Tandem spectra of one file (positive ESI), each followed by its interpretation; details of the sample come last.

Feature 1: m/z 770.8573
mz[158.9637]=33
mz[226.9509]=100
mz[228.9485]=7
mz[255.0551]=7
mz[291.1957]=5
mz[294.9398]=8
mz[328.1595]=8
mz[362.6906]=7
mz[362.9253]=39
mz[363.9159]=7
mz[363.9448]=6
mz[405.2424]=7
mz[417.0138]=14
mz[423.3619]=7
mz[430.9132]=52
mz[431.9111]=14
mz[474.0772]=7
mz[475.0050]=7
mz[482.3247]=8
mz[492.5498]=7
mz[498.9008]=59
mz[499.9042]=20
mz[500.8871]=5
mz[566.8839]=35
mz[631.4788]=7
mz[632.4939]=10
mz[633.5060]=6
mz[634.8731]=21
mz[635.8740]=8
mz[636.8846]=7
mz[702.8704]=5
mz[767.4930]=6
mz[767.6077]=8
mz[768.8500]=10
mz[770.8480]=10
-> Probably not a sample metabolite as such: salt cluster ion, C11H7O18F6Na10+. Retention time: 11.8 min.

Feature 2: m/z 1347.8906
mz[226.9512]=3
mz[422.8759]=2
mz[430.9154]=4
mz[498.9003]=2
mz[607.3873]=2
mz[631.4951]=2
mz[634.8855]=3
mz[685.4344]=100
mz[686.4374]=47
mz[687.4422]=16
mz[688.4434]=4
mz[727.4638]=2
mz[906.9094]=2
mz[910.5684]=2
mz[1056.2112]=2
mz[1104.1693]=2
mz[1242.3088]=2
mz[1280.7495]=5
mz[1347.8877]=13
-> Composition C84H126NaO8P2+; not identified further. Another ion of the same compound would help confirm this. Some main peaks are unassigned, so the spectrum may be mixed. Retention time: 12.0 min.

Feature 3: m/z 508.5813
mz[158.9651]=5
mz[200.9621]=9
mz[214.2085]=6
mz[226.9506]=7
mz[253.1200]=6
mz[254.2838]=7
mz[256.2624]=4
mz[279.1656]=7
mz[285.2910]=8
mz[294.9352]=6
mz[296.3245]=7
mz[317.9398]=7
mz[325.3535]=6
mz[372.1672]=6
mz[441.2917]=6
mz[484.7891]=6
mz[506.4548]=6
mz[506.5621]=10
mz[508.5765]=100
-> Composition C35H74N+; not identified further. This scan alone may not settle the call. Retention time: 11.7 min.

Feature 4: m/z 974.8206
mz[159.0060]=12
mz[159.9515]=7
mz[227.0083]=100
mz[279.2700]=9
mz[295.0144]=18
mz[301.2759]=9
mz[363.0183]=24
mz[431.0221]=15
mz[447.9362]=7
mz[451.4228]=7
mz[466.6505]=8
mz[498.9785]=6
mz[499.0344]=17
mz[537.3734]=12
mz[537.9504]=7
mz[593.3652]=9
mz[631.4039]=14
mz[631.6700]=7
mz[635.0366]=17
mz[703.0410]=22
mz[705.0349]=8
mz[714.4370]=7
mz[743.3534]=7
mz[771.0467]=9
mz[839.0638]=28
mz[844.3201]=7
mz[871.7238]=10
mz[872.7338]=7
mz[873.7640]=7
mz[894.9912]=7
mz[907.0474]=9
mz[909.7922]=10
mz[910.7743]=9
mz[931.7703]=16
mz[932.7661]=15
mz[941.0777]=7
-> Best ion formula, uncertain: C63H108NO6+. This scan alone may not settle the call. Some main peaks are unassigned, so the spectrum may be mixed. Retention time: 12.1 min.

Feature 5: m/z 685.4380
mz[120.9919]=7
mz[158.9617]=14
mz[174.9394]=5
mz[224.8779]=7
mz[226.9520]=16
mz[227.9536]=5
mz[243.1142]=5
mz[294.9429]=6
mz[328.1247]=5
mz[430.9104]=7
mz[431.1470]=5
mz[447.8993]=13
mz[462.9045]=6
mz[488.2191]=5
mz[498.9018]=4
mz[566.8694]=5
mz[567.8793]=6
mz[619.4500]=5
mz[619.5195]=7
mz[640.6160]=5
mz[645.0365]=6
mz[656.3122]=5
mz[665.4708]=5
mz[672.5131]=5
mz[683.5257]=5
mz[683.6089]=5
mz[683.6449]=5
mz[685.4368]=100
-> Composition C42H63NaO4P+; not identified further. Another ion of the same compound would help confirm this. Retention time: 12.5 min.

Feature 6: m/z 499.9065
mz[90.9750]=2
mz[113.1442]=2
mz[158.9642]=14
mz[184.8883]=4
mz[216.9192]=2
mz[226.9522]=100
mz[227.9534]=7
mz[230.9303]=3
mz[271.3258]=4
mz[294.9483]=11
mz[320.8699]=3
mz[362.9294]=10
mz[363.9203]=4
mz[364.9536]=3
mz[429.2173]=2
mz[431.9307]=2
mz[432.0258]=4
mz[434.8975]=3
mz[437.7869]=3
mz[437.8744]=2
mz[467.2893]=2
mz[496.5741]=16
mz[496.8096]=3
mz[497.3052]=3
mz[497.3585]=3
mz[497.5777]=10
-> Likely inorganic or metal-containing ion. This scan alone may not settle the call. Retention time: 12.5 min.

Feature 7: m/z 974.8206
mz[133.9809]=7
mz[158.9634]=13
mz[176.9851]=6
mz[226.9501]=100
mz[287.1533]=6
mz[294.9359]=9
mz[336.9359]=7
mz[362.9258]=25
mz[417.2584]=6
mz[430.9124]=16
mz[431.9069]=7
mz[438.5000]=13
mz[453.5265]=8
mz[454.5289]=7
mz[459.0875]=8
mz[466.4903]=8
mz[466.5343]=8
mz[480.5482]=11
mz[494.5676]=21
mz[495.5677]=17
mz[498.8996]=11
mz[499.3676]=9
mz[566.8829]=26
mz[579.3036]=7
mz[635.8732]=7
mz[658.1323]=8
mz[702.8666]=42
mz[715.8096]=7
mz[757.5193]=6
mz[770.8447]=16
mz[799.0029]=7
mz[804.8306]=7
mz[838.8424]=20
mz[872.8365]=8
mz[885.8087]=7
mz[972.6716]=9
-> Best ion formula, uncertain: C63H108NO6+. Some main peaks are unassigned, so the spectrum may be mixed. Retention time: 11.5 min.

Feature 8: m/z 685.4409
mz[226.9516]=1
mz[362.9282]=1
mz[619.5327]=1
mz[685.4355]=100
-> Composition C42H63NaO4P+; not identified further. Another ion of the same compound would help confirm this. Retention time: 11.9 min.

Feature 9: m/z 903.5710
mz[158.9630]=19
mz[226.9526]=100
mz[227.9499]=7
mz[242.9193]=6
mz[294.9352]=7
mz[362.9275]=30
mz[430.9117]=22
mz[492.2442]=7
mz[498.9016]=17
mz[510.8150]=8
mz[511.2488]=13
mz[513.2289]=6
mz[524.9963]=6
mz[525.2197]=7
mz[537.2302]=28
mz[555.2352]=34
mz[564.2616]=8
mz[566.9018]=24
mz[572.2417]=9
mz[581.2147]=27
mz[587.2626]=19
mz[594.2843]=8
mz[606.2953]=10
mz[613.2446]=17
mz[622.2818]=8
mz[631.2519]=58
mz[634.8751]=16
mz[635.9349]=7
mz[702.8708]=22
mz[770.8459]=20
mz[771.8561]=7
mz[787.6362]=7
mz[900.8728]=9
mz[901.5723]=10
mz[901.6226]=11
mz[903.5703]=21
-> Best ion formula, uncertain: C55H75N4O7+. This scan alone may not settle the call. Some main peaks are unassigned, so the spectrum may be mixed. Retention time: 12.1 min.

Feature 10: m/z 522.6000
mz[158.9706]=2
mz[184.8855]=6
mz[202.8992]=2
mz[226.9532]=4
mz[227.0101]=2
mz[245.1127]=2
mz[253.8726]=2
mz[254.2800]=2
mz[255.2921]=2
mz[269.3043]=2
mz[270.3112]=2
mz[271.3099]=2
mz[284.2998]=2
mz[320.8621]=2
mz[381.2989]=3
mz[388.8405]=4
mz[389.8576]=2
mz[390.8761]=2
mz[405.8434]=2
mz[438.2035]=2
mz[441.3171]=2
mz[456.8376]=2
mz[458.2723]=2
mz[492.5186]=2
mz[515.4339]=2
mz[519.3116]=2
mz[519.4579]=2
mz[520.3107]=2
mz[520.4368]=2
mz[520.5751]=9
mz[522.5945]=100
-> Best ion formula, uncertain: C36H76N+. This scan alone may not settle the call. Retention time: 11.6 min.

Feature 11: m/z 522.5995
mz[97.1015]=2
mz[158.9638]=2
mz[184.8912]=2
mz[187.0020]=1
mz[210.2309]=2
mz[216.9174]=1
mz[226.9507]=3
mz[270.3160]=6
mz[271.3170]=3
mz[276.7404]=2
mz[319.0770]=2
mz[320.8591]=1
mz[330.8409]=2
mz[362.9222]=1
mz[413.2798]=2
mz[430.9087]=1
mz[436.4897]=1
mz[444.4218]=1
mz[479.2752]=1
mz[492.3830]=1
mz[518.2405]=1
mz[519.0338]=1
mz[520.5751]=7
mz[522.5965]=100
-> Best ion formula, uncertain: C36H76N+. This scan alone may not settle the call. Retention time: 12.2 min.

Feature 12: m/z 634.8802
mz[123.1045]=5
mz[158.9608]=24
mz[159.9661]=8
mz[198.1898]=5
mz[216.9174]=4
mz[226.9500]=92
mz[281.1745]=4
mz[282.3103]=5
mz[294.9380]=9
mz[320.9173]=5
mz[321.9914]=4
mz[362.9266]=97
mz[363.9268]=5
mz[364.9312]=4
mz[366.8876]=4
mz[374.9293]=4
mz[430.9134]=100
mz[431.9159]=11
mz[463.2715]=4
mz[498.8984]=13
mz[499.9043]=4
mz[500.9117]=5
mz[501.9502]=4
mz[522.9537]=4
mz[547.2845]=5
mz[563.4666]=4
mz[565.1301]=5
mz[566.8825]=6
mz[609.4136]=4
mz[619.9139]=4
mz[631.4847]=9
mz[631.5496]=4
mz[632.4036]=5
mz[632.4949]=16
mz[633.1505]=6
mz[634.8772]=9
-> Likely inorganic or metal-containing ion. Retention time: 12.4 min.

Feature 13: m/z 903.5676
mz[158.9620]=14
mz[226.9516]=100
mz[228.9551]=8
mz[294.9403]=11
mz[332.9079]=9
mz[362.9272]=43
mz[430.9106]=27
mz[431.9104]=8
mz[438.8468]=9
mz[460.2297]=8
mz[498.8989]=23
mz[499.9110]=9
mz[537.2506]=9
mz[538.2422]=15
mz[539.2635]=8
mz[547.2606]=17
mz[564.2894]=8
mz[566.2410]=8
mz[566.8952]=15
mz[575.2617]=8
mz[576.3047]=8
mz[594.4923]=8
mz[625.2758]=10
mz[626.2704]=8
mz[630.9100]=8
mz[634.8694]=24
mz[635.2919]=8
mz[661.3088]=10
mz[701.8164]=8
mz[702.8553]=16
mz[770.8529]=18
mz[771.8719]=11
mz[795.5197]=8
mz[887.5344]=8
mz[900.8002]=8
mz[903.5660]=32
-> Best ion formula, uncertain: C55H75N4O7+. This scan alone may not settle the call. Some main peaks are unassigned, so the spectrum may be mixed. Retention time: 11.7 min.

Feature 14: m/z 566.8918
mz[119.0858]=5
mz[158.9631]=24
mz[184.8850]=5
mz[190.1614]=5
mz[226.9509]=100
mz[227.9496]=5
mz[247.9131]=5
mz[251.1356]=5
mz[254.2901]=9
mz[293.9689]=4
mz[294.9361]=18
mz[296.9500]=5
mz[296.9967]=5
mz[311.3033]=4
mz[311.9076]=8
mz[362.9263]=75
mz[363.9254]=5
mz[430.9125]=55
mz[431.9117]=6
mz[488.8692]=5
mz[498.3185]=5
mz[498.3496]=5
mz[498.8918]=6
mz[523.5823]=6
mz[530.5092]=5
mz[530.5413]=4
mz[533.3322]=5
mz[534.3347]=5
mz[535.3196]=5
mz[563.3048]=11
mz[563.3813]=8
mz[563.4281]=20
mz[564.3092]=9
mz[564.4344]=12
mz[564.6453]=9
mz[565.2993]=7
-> Likely inorganic or metal-containing ion. Retention time: 11.5 min.

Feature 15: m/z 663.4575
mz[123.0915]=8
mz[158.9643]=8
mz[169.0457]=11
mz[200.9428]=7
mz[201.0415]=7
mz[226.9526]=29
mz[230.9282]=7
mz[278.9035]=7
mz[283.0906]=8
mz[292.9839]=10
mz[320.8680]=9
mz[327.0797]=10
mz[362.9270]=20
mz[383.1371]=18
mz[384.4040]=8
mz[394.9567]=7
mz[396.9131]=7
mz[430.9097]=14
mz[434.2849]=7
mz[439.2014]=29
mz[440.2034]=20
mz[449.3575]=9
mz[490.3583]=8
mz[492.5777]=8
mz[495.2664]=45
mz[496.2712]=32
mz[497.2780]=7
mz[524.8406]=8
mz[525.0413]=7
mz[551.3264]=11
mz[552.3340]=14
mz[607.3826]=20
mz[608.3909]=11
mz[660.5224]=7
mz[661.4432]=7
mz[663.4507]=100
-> Composition C42H64O4P+; not identified further. Retention time: 11.9 min.

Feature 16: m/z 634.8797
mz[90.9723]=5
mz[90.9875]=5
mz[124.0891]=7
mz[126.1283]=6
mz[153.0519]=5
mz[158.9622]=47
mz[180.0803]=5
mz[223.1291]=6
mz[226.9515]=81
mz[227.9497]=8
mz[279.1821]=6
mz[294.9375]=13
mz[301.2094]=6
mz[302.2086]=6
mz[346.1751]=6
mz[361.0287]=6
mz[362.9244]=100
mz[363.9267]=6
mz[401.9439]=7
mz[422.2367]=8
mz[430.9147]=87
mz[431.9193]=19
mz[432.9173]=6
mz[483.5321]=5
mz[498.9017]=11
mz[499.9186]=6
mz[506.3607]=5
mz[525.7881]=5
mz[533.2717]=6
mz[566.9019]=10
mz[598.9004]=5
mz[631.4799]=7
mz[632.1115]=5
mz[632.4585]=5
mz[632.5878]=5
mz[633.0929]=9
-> Likely inorganic or metal-containing ion. Retention time: 11.4 min.

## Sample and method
Organism: Cyanobacteria
Mass spectrometer: maXis
Preparation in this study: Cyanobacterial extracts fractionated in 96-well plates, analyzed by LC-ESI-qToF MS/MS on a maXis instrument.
Method: LC-ESI-qToF MS/MS, maXis
Dataset: Cyanobacteria
MassIVE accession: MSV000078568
